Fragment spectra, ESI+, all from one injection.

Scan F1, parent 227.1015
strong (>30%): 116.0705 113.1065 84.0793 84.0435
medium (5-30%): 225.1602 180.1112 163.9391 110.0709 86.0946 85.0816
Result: The ion is C10H15N2O4+. This scan alone may not settle the call. Eluted at 1.4 min.

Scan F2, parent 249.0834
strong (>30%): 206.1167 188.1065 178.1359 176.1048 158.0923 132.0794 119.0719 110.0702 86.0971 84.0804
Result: Tentative composition C10H14N2NaO4+. This scan alone may not settle the call. Eluted at 1.4 min.

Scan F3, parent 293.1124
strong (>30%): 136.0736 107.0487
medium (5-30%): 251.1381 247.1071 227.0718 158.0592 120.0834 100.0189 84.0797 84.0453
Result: Tentative composition C14H17N2O5+. Eluted at 1.4 min.

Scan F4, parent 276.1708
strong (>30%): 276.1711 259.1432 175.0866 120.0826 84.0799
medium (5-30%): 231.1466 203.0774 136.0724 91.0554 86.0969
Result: Tentative composition C15H22N3O2+. This scan alone may not settle the call. Eluted at 1.5 min.

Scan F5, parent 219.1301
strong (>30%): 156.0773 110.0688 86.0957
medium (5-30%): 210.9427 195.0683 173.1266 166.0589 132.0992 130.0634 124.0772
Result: The ion at 110.0688 would be the monomer if this is a proton-bound dimer. No formula scored well. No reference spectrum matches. Eluted at 1.5 min.

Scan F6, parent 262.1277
strong (>30%): 216.1218 [C10H18NO4+] 98.0953 [C6H12N+] 84.0804 [C5H10N+]
medium (5-30%): 159.0930 129.1014 110.0679 102.0927 88.0395 [C3H6NO2+] 85.0845 84.0432 [C4H6NO+]
Result: C11H20NO6+; most likely C11H19NO6 as [M+H]+. No structure assigned. Class: Carboxylic acids and derivatives. Eluted at 1.5 min.
Candidates for C11H19NO6 [M+H]+, with the chance of each: 2-[bis(2-carboxyethyl)amino]pentanoic acid, CCCC(C(=O)O)N(CCC(=O)O)CCC(=O)O 0.10; none of these 0.90

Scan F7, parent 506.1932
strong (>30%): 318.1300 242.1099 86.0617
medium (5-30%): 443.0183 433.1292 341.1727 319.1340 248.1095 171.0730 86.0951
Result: No formula scored well. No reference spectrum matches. Eluted at 1.5 min.

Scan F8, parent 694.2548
strong (>30%): 280.1167 [C14H18NO5+]
medium (5-30%): 450.6693 412.1638 402.1329 281.1229 171.0745 159.0752 155.0472 120.0784 97.0274 [C5H5O2+]
Result: Tentative composition C29H44NO18+. This scan alone may not settle the call. Eluted at 1.5 min.

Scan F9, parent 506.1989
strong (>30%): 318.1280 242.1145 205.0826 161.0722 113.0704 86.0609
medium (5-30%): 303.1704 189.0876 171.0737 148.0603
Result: Low-mass fragments fit 113.0704 C5H9N2O+. No formula scored well. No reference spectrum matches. Eluted at 1.5 min.

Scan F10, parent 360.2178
strong (>30%): 189.0863 86.0966 [C5H12N+] 86.0595 [C4H8NO+] 84.0799 [C5H10N+]
medium (5-30%): 261.1399 185.1642 185.0538 143.1171 129.1012 110.0715
Result: Tentative composition C21H30NO4+. This scan alone may not settle the call. Eluted at 1.6 min.

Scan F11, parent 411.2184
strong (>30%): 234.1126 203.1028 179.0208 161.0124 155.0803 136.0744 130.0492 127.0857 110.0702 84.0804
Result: Low-mass fragments fit 130.0492 C5H8NO3+, 110.0702 C5H8N3+, 84.0804 C5H10N+. Possible markers: 110.0702 (histidine immonium), 84.0804 (lysine or pipecolate immonium). No formula scored well. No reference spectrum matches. Eluted at 1.6 min.

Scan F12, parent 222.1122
strong (>30%): 176.1060 [C11H14NO+] 158.0961 [C11H12N+] 119.0731 [C8H9N+•]
medium (5-30%): 177.0691 146.0842 130.0628 118.0650 [C8H8N+] 105.0686 [C8H9+] 91.0511 84.0797 [C5H10N+]
Result: C12H16NO3+; most likely C12H15NO3 as [M+H]+. No structure assigned. Eluted at 1.6 min.

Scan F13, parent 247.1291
strong (>30%): 155.1190 132.1006 [C6H14NO2+] 86.0955 [C5H12N+]
medium (5-30%): 229.1154 201.1239 161.0117 142.9986 88.9918 87.0972 84.0784
Result: C10H19N2O5+; most likely C10H18N2O5 as [M+H]+. No structure assigned. Class: Carboxylic acids and derivatives. Eluted at 1.6 min.
Candidates for C10H18N2O5 [M+H]+, with the chance of each: Leu-Asp, CC(C)CC(N)C(=O)NC(CC(=O)O)C(=O)O 0.05; aspartylleucine, CC(C)CC(NC(=O)C(N)CC(=O)O)C(=O)O 0.04; beta-Aspartylleucine, CC(C)CC(NC(=O)CC(N)C(=O)O)C(=O)O 0.04; none of these 0.87

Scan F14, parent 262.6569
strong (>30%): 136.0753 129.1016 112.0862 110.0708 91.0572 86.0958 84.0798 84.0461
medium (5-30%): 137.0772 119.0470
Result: No formula scored well. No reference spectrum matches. Eluted at 1.6 min.

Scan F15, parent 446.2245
strong (>30%): 277.1187 276.1185 [C10H18N3O6+] 258.1046 [C5H16N5O7+] 171.0762 [C7H11N2O3+] 143.1195 143.0797 86.0974
medium (5-30%): 144.1191 112.0822 86.0595 [C4H8NO+]
Result: C18H32N5O8+; most likely C18H31N5O8 as [M+H]+. No structure assigned. This scan alone may not settle the call. Eluted at 1.6 min.

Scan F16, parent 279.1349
strong (>30%): 213.9235 136.0748 [C8H10NO+] 116.0710 [C5H10NO2+]
medium (5-30%): 155.0830 137.0748 131.0647 130.0651 [C9H8N+] 105.0676 93.0693 [C7H9+] 91.0544 [C7H7+]
Result: C14H19N2O4+; most likely C14H18N2O4 as [M+H]+. No structure assigned. This scan alone may not settle the call. Eluted at 1.6 min.

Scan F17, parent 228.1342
strong (>30%): 141.1015 [C7H13N2O+] 113.1058 85.0396 [C3H5N2O+]
medium (5-30%): 211.1092 183.1124 [C9H15N2O2+] 180.1107 169.0986 127.0388 [C6H7O3+] 114.1092 84.9579
Result: Tentative composition C10H18N3O3+. Class: Carboxylic acids and derivatives. Eluted at 1.7 min.
Candidates for C10H17N3O3 [M+H]+, with the chance of each: CC(C)CC1NC(=O)C(CC(N)=O)NC1=O 0.23; Cordycedipeptide A, CCC(C)C1NC(=O)C(CC(N)=O)NC1=O 0.07; none of these 0.70

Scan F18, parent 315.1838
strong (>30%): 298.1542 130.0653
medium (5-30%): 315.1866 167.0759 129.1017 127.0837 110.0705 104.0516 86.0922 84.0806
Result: Low-mass fragments fit 130.0653 C9H8N+, 110.0705 C5H8N3+, 84.0806 C5H10N+. Possible markers: 130.0653 (indole methylene), 110.0705 (histidine immonium), 84.0806 (lysine or pipecolate immonium). No formula scored well. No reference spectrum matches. Eluted at 1.7 min.

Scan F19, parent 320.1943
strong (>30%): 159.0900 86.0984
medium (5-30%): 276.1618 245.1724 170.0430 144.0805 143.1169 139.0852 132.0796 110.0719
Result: No formula scored well. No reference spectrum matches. Eluted at 1.7 min.

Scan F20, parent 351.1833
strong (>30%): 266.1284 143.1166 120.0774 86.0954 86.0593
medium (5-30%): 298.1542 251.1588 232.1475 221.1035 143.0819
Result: Tentative composition C19H28ClN2O2+. This scan alone may not settle the call. Eluted at 1.7 min.

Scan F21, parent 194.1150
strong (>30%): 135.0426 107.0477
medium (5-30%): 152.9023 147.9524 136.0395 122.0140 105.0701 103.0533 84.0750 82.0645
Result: Low-mass fragments fit 103.0533 C8H7+, 82.0645 C5H8N+. No formula scored well. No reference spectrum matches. Eluted at 1.7 min.

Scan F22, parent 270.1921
strong (>30%): 211.1432 [C11H19N2O2+] 183.1488 [C10H19N2O+]
medium (5-30%): 270.1915 [precursor] 253.1640 [C12H21N4O2+] 212.1481 166.1210 [C8H14N4+•] 141.1018 [C7H13N2O+] 138.1262 98.0594 [C5H8NO+] 84.0804 [C5H10N+]
Result: Tentatively cyclo(L-Leu-Arg), CC(C)CC1NC(=O)C(CCCNC(=N)N)NC1=O or a related isomer (C12H23N5O2, [M+H]+). Class: Carboxylic acids and derivatives. Eluted at 1.7 min.
Candidates for C12H23N5O2 [M+H]+, with the chance of each: cyclo(L-Leu-Arg), CC(C)CC1NC(=O)C(CCCNC(=N)N)NC1=O 0.44; CCC(C)C1NC(=O)C(CCCNC(=N)N)NC1=O (in silico) 0.07; none of these 0.49

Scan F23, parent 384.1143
strong (>30%): 252.0736 [C11H12N2O5+•] 188.0577 [C10H8N2O2+•] 162.0788 [C9H10N2O+•] 136.0674
medium (5-30%): 286.1562 253.0776 234.0609 192.0549 84.0803 [C5H10N+] 84.0429
Result: [M+H]+ of C14H17N5O8, probably S-N6-succinyladenosine, O=C(O)CC(Nc1ncnc2c1ncn2C1OC(CO)C(O)C1O)C(=O)O. Class: Purine nucleosides. Eluted at 1.8 min.
Candidates for C14H17N5O8 [M+H]+, with the chance of each: S-N6-succinyladenosine, O=C(O)CC(Nc1ncnc2c1ncn2C1OC(CO)C(O)C1O)C(=O)O 0.81; Nc1nc2c(c(=O)[nH]1)n(CC=CC(=O)O)c(=O)n2C1OC(CO)C(O)C1O 0.04; none of these 0.15

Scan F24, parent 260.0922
strong (>30%): 121.0647 [C8H9O+]
medium (5-30%): 214.1452 190.1252 159.0702 132.0987 129.1021 122.0211 103.0535 [C8H7+] 102.0533 94.0257
Result: Tentative composition C14H14NO4+. This scan alone may not settle the call. Eluted at 1.8 min.

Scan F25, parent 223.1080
strong (>30%): 120.0804 [C8H10N+]
medium (5-30%): 181.1310 164.0158 154.9365 133.0561 121.0757 [C7H9N2+] 110.0646 103.0550 97.9676 95.9731
Result: Tentative composition C11H15N2O3+. Eluted at 1.8 min.

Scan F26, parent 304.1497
strong (>30%): 145.0599 [C5H9N2O3+] 143.1176 [C7H15N2O+] 132.1010 [C6H14NO2+] 128.0316 127.0518 86.0959 [C5H12N+]
medium (5-30%): 227.8834 129.1009 [C6H13N2O+] 123.1158 [C9H15+] 110.0701 [C5H8N3+]
Result: Tentative composition C12H22N3O6+. Eluted at 1.9 min.
Candidates for C12H21N3O6 [M+H]+, with the chance of each: Asp-Gly-Ile, CCC(C)C(NC(=O)CNC(=O)C(N)CC(=O)O)C(=O)O 0.16; Asp-Gly-Leu, CC(C)CC(NC(=O)CNC(=O)C(N)CC(=O)O)C(=O)O 0.10; Gly-Asp-Ile, CCC(C)C(NC(=O)C(CC(=O)O)NC(=O)CN)C(=O)O 0.06; Gly-Asp-Leu, CC(C)CC(NC(=O)C(CC(=O)O)NC(=O)CN)C(=O)O 0.06; none of these 0.62

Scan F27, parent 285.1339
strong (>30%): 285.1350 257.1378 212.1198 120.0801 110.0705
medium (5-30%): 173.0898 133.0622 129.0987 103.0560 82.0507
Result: Tentative composition C15H17N4O2+. Eluted at 1.9 min.

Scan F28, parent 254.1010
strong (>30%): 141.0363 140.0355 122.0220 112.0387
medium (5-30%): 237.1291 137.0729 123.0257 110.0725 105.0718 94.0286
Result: Tentative composition C12H16NO5+. This scan alone may not settle the call. Eluted at 2.0 min.

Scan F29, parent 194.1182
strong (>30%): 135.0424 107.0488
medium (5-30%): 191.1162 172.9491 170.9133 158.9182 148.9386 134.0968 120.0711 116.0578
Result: The ion is C11H16NO2+. This scan alone may not settle the call. Much of the strong signal is not assigned to this ion. Eluted at 2.0 min.

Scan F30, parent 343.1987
strong (>30%): 127.0863 [C6H11N2O+] 86.0957 [C5H12N+]
medium (5-30%): 262.9311 236.9096 170.1185 159.0731 155.0813 [C7H11N2O2+] 129.1008 110.0708 [C5H8N3+] 84.9587
Result: Tentative composition C15H27N4O5+. This scan alone may not settle the call. Eluted at 2.0 min.

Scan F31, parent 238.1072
strong (>30%): 132.0804 [C9H10N+]
medium (5-30%): 192.1021 [C11H14NO2+] 168.9248 165.8995 133.0854 130.0617 119.0688 117.0571 110.0700 84.0817
Result: C12H16NO4+; most likely C12H15NO4 as [M+H]+. No structure assigned. Class: Carboxylic acids and derivatives. Eluted at 2.1 min.

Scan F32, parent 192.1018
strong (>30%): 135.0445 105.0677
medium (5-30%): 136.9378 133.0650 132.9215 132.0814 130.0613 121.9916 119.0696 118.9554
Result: The ion is C11H14NO2+. Much of the strong signal is not assigned to this ion. Eluted at 2.1 min.

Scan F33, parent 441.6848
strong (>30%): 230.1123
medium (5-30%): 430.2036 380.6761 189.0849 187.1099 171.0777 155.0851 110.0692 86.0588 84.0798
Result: Low-mass fragments fit 155.0851 C12H11+, 84.0798 C5H10N+. Possible markers: 84.0798 (lysine or pipecolate immonium). No formula scored well. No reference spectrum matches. Eluted at 2.1 min.

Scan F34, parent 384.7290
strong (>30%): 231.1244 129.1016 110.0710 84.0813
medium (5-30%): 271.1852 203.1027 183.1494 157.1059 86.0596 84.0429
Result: Low-mass fragments fit 110.0710 C5H8N3+, 86.0596 C4H8NO+. Possible markers: 110.0710 (histidine immonium). No formula scored well. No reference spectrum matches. Eluted at 2.2 min.

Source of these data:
Source: Cutibacterium acnes
Mass spectrometer: maXis
Run details: strain: Propionibacterium acnes HL072PA1; extract: methanol; medium: fecal culture medium with bile salts; time: 72 h anaerobic incubation; material: bacterial culture; method: polar C18 reverse phase, positive ESI, maXis Q-ToF
Title: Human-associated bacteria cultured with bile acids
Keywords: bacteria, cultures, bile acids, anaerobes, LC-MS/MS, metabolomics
